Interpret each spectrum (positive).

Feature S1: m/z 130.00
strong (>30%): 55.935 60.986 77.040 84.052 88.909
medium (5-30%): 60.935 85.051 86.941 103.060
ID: Likely inorganic or metal-containing ion. This scan alone may not settle the call. Retention 336 s.

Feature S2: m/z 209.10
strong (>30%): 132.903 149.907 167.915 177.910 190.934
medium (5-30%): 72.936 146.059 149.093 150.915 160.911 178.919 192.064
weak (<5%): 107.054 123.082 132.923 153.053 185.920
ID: Likely inorganic or metal-containing ion. Retention 336 s.

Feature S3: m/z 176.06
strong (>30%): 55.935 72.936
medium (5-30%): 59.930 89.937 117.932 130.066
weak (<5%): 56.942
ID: Likely inorganic or metal-containing ion. Retention 337 s.

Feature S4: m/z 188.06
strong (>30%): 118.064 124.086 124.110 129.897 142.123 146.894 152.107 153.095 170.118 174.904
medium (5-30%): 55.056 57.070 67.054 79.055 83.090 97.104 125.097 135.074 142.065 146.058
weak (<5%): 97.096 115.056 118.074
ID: Likely inorganic or metal-containing ion. This scan alone may not settle the call. Retention 337 s.

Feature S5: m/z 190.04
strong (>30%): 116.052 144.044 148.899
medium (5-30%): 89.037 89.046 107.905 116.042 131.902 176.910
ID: Likely inorganic or metal-containing ion. This scan alone may not settle the call. Retention 337 s.

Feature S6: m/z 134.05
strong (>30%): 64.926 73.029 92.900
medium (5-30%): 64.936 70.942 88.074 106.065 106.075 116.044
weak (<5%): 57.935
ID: Likely inorganic or metal-containing ion. This scan alone may not settle the call. Retention 337 s.

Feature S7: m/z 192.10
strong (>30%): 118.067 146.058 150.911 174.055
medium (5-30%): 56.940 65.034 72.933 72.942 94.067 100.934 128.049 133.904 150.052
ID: Likely inorganic or metal-containing ion. This scan alone may not settle the call. Retention 338 s.

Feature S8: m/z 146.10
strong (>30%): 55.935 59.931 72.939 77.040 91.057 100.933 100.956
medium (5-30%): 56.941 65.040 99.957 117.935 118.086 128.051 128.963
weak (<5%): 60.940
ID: Likely inorganic or metal-containing ion. This scan alone may not settle the call. Retention 338 s.

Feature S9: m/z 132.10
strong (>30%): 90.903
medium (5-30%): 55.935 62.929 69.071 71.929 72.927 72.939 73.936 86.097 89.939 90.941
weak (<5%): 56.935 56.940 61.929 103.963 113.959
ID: No annotation. The spectrum may be mixed. Retention 338 s.

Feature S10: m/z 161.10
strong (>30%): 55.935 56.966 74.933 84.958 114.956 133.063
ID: Likely inorganic or metal-containing ion. This scan alone may not settle the call. Retention 338 s.

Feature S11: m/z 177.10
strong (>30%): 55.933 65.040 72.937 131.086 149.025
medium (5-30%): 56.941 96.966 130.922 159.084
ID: Likely inorganic or metal-containing ion. This scan alone may not settle the call. Retention 338 s.

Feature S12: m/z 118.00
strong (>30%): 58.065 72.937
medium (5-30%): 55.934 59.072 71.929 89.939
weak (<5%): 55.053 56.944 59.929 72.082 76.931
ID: Likely inorganic or metal-containing ion. Retention 338 s.

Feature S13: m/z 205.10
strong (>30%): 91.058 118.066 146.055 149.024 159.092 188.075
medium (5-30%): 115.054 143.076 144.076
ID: Likely inorganic or metal-containing ion. This scan alone may not settle the call. Retention 338 s.

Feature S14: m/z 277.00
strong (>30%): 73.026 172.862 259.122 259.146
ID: Likely inorganic or metal-containing ion. This scan alone may not settle the call. Retention 338 s.

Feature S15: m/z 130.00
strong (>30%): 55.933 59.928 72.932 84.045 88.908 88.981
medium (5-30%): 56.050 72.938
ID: Likely inorganic or metal-containing ion. Retention 339 s.

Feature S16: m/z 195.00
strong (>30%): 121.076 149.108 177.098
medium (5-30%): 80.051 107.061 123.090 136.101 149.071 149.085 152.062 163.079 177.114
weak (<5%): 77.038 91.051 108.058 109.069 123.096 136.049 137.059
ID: Unknown. The spectrum may be mixed. Retention 339 s.

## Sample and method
Species: Mus musculus
Instrument: ABI Sciex 5600 TripleTOF
Genotype: Ahr knockout (Ahr-/-)
Treatment: none (chow diet)
Material: serum
Sample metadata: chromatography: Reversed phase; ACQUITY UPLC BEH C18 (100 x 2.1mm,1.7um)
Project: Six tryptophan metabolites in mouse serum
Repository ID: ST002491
